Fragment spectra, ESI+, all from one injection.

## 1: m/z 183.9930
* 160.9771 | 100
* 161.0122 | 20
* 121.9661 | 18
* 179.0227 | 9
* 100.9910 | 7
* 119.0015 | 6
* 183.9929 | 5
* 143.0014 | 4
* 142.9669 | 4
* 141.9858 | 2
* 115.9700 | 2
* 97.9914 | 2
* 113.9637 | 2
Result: Likely iron adduct ion: FeC5H8N2O2+. RT 1.5 min.

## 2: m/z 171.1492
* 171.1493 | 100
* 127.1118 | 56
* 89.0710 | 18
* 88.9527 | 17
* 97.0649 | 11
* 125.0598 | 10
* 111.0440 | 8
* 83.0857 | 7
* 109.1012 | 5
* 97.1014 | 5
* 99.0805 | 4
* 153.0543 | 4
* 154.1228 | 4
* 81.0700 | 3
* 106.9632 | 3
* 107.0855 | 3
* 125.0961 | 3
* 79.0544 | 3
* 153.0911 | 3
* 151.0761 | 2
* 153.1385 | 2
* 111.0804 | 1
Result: Ion C9H19N2O+, likely [M+H]+ of C9H18N2O; structure open. RT 6.3 min.
Peak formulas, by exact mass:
- m/z 171.1493 C9H19N2O+ precursor
- m/z 154.1228 C9H16NO+ (NH3 lost)
- m/z 127.1118 C8H15O+ (CH4N2 lost)
- m/z 125.0961 C8H13O+ (CH6N2 lost)
- m/z 109.1012 C8H13+ (CH6N2O lost)
- m/z 107.0855 C8H11+ (CH8N2O lost)
- m/z 99.0805 C6H11O+ (C3H8N2 lost)
- m/z 97.1014 C7H13+ (C2H6N2O lost)
- m/z 97.0649 C6H9O+ (C3H10N2 lost)
- m/z 89.0710 C3H9N2O+ (C6H10 lost)
- m/z 83.0857 C6H11+ (C3H8N2O lost)
- m/z 81.0700 C6H9+ (C3H10N2O lost)
- m/z 79.0544 C6H7+ (C3H12N2O lost)

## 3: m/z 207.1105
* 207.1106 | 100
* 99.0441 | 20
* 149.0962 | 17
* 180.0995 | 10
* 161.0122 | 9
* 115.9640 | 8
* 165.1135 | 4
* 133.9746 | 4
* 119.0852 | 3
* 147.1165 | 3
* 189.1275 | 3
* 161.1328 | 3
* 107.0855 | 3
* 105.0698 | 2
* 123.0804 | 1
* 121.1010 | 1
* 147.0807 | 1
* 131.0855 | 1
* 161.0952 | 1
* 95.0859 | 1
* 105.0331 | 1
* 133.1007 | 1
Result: Precursor loses HCN to 180.0995. Fragments with one fitting formula: 133.1007 C10H13+, 119.0852 C9H11+, 107.0855 C8H11+, 95.0859 C7H11+. No confident formula. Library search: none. RT 6.9 min.

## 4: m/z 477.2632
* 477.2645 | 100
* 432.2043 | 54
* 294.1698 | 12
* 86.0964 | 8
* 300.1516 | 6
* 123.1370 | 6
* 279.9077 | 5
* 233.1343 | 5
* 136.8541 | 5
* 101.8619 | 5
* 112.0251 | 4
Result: Precursor loses C2H7N to 432.2043. Fragments with one fitting formula: 86.0964 C5H12N+. Commonly read as 86.0964 (leucine or isoleucine immonium), though other structures fit. No confident formula. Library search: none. RT 6.2 min.

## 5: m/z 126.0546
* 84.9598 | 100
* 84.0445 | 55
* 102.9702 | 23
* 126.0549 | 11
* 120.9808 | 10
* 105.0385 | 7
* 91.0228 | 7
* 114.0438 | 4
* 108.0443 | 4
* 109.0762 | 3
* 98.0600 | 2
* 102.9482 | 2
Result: Ion formula probably C6H8NO2+. Possibly formed in the source. Some main peaks are unassigned, so the spectrum may be mixed. RT 1.5 min.

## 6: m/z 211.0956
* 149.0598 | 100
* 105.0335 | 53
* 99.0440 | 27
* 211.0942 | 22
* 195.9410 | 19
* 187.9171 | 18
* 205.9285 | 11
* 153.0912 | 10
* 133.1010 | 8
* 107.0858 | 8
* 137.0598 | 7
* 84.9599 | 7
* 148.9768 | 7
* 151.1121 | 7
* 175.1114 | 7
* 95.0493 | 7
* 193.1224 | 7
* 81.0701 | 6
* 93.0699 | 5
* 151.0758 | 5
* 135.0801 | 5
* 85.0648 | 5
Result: [M+H]+ of C11H14O4; a weak lead is 2-(2-Hydroxyethoxy)ethyl benzoate, O=C(OCCOCCO)c1ccccc1 or something close to it. RT 5.5 min.
Peak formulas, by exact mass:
- m/z 211.0942 C11H15O4+ precursor
- m/z 153.0912 C9H13O2+ (C2H2O2 lost)
- m/z 151.0758 C9H11O2+ (C2H4O2 lost)
- m/z 149.0598 C9H9O2+ (C2H6O2 lost)
- m/z 137.0598 C8H9O2+ (C3H6O2 lost)
- m/z 135.0801 C9H11O+ (C2H4O3 lost)
- m/z 133.1010 C10H13+ (CH2O4 lost)
- m/z 107.0858 C8H11+
- m/z 105.0335 C7H5O+
- m/z 99.0440 C5H7O2+
- m/z 95.0493 C6H7O+
- m/z 93.0699 C7H9+
- m/z 85.0648 C5H9O+
- m/z 81.0701 C6H9+
Ranked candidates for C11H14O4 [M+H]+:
- 0.45 2-(2-Hydroxyethoxy)ethyl benzoate, O=C(OCCOCCO)c1ccccc1
- 0.55 not listed

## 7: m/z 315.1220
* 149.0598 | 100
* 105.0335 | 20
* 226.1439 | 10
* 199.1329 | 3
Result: [M+H]+ of C18H18O5; probably Diethylene glycol dibenzoate, O=C(OCCOCCOC(=O)c1ccccc1)c1ccccc1 or a near isomer. RT 6.7 min.
Peak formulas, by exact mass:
- m/z 149.0598 C9H9O2+
- m/z 105.0335 C7H5O+
Ranked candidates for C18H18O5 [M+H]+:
- 0.42 Diethylene glycol dibenzoate, O=C(OCCOCCOC(=O)c1ccccc1)c1ccccc1
- 0.58 not listed

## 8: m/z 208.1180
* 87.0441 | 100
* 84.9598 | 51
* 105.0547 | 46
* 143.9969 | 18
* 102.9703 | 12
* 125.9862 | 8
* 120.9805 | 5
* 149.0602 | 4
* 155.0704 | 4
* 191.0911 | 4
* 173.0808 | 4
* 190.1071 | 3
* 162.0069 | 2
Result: Ion C8H18NO5+, likely [M+NH4]+ of C8H14O5; structure open. RT 6.8 min.
Peak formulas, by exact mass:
- m/z 155.0704 C8H11O3+ (2 H2O + NH3 lost)
- m/z 105.0547 C4H9O3+
- m/z 87.0441 C4H7O2+
Ranked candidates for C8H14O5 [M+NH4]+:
- 0.24 CC(O)CC(=O)OC(C)CC(=O)O
- 0.76 not listed

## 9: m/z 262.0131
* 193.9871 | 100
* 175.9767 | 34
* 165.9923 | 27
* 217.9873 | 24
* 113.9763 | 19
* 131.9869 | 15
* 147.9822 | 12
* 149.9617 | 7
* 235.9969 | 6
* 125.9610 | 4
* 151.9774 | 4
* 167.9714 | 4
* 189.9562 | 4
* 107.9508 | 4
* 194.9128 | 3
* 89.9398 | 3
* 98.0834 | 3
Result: Reads as inorganic or metal-containing ion. RT 1.5 min.

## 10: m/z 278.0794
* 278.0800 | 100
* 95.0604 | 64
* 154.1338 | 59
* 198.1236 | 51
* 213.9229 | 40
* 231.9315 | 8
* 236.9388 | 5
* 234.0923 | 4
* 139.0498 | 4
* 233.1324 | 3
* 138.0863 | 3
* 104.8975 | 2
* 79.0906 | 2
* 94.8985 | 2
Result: Precursor loses SO3 to 198.1236. Fragments with one fitting formula: 139.0498 C6H7N2O2+, 95.0604 C5H7N2+. No confident formula. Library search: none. RT 2.7 min.

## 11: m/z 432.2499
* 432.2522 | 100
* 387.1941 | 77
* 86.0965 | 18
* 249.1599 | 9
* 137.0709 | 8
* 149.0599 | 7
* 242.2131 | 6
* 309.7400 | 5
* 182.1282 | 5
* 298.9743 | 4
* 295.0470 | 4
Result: Precursor loses C2H7N to 387.1941. Fragments with one fitting formula: 86.0965 C5H12N+. Commonly read as 86.0965 (leucine or isoleucine immonium), though other structures fit. No confident formula. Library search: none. RT 6.1 min.

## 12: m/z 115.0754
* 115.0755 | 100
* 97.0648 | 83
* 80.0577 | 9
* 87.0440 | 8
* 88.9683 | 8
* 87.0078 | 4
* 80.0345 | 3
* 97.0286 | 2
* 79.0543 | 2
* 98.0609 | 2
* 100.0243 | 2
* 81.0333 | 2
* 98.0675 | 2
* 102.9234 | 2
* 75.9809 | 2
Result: Ion C6H11O2+, likely [M+H]+ of C6H10O2; structure open. This scan alone may not settle the call. RT 6.1 min.
Peak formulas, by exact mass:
- m/z 115.0755 C6H11O2+ precursor
- m/z 97.0648 C6H9O+ (H2O lost)
- m/z 87.0440 C4H7O2+ (C2H4 lost)
Ranked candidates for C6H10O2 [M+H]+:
- 0.06 3-hexenoic acid, CCC=CCC(=O)O
- 0.05 Adipaldehyde, O=CCCCCC=O
- 0.05 4-methyl-2-oxopentanal, CC(C)CC(=O)C=O
- 0.04 2,3-hexanedione, CCCC(=O)C(C)=O
- 0.04 Hexane-2,5-dione, CC(=O)CCC(C)=O
- 0.76 not listed

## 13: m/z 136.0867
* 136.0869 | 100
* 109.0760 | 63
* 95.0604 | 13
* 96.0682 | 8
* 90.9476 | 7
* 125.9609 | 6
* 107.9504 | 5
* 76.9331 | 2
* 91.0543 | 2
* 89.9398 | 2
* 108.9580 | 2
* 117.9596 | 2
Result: Ion C7H10N3+, likely [M+H]+ of C7H9N3; structure open. This scan alone may not settle the call. RT 1.4 min.
Peak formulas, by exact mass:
- m/z 136.0869 C7H10N3+ precursor
- m/z 109.0760 C6H9N2+ (HCN lost)
- m/z 95.0604 C5H7N2+ (C2H3N lost)

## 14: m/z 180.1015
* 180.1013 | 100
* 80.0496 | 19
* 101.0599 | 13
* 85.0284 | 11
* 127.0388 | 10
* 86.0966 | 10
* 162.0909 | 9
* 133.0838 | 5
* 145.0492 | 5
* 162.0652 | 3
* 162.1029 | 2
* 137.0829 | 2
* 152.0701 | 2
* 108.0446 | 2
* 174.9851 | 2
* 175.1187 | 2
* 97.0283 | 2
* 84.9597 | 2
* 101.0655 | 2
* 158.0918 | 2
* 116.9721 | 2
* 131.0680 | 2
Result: Precursor loses H2O to 162.0909, C2H4 to 152.0701. Formula candidates: C10H14NO2+ (55% of fragment height). If right, neutral C10H13NO2, [M+H]+. Under C10H14NO2+: main product ions: 162.0909 C10H12NO+, 152.0701 C8H10NO2+, 108.0446 C6H6NO+, 101.0599 C5H9O2+, 97.0283 C5H5O2+, 85.0284 C4H5O2+, 80.0496 C5H6N+. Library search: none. RT 1.4 min.

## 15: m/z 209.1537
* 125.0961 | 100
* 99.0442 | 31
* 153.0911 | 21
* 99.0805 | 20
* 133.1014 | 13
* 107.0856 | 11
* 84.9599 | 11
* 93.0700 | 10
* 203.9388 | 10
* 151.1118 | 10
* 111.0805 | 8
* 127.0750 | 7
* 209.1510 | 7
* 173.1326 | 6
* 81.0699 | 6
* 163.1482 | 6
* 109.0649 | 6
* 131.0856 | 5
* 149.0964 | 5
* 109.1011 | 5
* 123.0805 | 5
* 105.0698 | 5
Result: The ion is C13H21O2+. This scan alone may not settle the call. RT 7.1 min.
Peak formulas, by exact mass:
- m/z 173.1326 C13H17+ (2 H2O lost)
- m/z 163.1482 C12H19+ (CH2O2 lost)
- m/z 153.0911 C9H13O2+ (C4H8 lost)
- m/z 151.1118 C10H15O+ (C3H6O lost)
- m/z 149.0964 C10H13O+ (C3H8O lost)
- m/z 133.1014 C10H13+ (C3H8O2 lost)
- m/z 131.0856 C10H11+ (C3H10O2 lost)
- m/z 127.0750 C7H11O2+ (C6H10 lost)
- m/z 125.0961 C8H13O+ (C5H8O lost)
- m/z 123.0805 C8H11O+ (C5H10O lost)
- m/z 111.0805 C7H11O+ (C6H10O lost)
- m/z 109.1011 C8H13+
- m/z 109.0649 C7H9O+
- m/z 107.0856 C8H11+
- m/z 105.0698 C8H9+
- m/z 99.0805 C6H11O+
- m/z 99.0442 C5H7O2+
- m/z 93.0700 C7H9+
- m/z 81.0699 C6H9+

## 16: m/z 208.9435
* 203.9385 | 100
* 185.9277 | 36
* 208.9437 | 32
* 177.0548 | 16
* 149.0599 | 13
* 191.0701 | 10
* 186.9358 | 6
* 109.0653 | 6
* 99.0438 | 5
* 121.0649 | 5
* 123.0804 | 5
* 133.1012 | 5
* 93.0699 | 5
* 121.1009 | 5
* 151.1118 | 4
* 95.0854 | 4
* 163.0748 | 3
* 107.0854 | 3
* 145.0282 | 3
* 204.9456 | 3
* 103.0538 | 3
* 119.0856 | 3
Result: No confident formula. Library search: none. RT 3.2 min.

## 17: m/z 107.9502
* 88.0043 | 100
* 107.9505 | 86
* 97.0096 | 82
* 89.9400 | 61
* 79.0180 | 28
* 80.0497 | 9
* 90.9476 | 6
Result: Precursor loses H2O to 89.9400. No confident formula. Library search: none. RT 4.6 min.

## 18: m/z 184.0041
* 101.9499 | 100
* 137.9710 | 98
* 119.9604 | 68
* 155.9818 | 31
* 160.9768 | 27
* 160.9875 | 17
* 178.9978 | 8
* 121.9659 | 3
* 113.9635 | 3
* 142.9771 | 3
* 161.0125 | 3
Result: Reads as inorganic or metal-containing ion. RT 2.1 min.

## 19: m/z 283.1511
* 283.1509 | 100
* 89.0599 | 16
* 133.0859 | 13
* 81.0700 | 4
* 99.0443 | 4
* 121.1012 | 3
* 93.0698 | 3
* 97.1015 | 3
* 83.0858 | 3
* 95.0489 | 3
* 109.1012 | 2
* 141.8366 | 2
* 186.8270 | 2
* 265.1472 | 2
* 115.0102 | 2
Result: Ion formula probably C13H24NaO5+. This spectrum alone may not be enough to confirm it. RT 5.8 min.
Peak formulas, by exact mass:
- m/z 283.1509 C13H24NaO5+ precursor
- m/z 133.0859 C6H13O3+
- m/z 121.1012 C9H13+
- m/z 109.1012 C8H13+
- m/z 99.0443 C5H7O2+
- m/z 97.1015 C7H13+
- m/z 95.0489 C6H7O+
- m/z 93.0698 C7H9+
- m/z 89.0599 C4H9O2+
- m/z 83.0858 C6H11+
- m/z 81.0700 C6H9+

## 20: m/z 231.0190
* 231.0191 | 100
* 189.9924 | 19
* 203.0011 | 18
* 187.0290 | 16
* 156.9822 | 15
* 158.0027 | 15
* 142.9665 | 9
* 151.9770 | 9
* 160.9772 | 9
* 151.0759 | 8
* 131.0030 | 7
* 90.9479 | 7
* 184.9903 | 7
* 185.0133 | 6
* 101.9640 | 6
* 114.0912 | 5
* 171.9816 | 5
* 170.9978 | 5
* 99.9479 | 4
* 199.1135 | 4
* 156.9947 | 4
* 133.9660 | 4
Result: Likely iron adduct ion: FeC7H13NO4+. RT 6.4 min.

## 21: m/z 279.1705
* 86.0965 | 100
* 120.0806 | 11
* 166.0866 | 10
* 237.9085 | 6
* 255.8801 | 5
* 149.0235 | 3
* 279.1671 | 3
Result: [M+H]+ of C15H22N2O3; a weak lead is H-Leu-Phe-OH, CC(C)CC(N)C(=O)NC(Cc1ccccc1)C(=O)O or something close to it. Likely class: Carboxylic acids and derivatives. RT 6.5 min.
Peak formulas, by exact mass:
- m/z 279.1671 C15H23N2O3+ precursor
- m/z 166.0866 C9H12NO2+
- m/z 120.0806 C8H10N+
- m/z 86.0965 C5H12N+
Ranked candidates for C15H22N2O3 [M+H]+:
- 0.51 H-Leu-Phe-OH, CC(C)CC(N)C(=O)NC(Cc1ccccc1)C(=O)O
- 0.06 H-Ile-Phe, CCC(C)C(N)C(=O)NC(Cc1ccccc1)C(=O)O
- 0.43 not listed

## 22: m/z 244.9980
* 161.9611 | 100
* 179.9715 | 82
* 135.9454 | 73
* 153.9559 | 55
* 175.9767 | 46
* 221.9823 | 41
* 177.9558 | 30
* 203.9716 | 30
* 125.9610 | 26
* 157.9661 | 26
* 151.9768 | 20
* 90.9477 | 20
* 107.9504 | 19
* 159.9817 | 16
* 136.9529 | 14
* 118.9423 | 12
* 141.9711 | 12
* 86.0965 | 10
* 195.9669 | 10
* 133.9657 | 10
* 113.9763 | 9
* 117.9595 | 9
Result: Reads as inorganic or metal-containing ion. RT 1.5 min.
